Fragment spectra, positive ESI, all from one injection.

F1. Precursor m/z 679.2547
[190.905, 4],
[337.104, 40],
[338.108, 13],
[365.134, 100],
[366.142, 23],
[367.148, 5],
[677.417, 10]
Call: Candidate ion formulas, none certain: C40H39O10+ 0.15. Retention time: 9.9 min.

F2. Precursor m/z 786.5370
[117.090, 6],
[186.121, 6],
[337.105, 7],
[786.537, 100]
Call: Tentative composition C44H78NNaO7P+. This ion alone may not settle the call. Retention time: 9.6 min.

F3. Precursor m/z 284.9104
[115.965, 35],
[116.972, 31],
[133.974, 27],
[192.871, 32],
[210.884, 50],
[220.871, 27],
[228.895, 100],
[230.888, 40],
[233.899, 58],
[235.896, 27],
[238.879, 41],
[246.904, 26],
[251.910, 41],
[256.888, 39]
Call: Reads as inorganic or metal-containing ion. Estimated probability 0.80. Retention time: 10.4 min.

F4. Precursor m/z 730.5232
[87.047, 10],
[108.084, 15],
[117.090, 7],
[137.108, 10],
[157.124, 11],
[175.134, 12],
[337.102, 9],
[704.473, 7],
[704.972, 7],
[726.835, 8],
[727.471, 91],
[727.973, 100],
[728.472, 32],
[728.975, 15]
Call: Tentative composition C36H76NO13+. Some main peaks are unassigned, so the spectrum may be mixed. Retention time: 9.6 min.

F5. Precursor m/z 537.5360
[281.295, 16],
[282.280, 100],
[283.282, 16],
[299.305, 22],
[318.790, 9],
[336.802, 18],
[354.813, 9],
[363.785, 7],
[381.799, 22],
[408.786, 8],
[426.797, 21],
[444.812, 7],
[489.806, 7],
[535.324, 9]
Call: Tentatively N-[2-(hexadecanoylamino)ethyl]hexadecanamide, CCCCCCCCCCCCCCCC(=O)NCCNC(=O)CCCCCCCCCCCCCCC or a related isomer (C34H68N2O2, [M+H]+). Estimated probability 0.65. Retention time: 11.3 min.
Peak formulas, by exact mass: 281.295 C18H37N2+ | 282.280 C18H36NO+ | 299.305 C18H39N2O+
Ranked candidates for C34H68N2O2 [M+H]+: N-[2-(hexadecanoylamino)ethyl]hexadecanamide, CCCCCCCCCCCCCCCC(=O)NCCNC(=O)CCCCCCCCCCCCCCC: 0.65 | not listed: 0.35

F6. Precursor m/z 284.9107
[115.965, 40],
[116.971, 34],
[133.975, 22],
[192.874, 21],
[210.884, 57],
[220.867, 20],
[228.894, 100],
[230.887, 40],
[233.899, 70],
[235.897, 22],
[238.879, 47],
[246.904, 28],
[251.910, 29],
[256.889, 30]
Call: Reads as inorganic or metal-containing ion. Estimated probability 0.80. Retention time: 11.0 min.

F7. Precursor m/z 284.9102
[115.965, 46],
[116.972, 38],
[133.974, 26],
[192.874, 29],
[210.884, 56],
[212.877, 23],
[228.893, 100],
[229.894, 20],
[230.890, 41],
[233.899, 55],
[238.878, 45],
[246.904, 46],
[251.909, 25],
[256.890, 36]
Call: Reads as inorganic or metal-containing ion. Estimated probability 0.80. Retention time: 10.0 min.

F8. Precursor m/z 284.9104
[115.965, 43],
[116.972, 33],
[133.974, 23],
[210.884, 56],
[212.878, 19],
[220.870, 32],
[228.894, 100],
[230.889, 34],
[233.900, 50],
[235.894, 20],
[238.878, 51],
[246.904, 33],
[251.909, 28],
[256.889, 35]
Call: Reads as inorganic or metal-containing ion. Estimated probability 0.80. Retention time: 11.5 min.

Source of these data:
Mass spectrometer: maXis
Method: C18 RP-UPLC maXis Impact positive mode
Run type: blank
Repository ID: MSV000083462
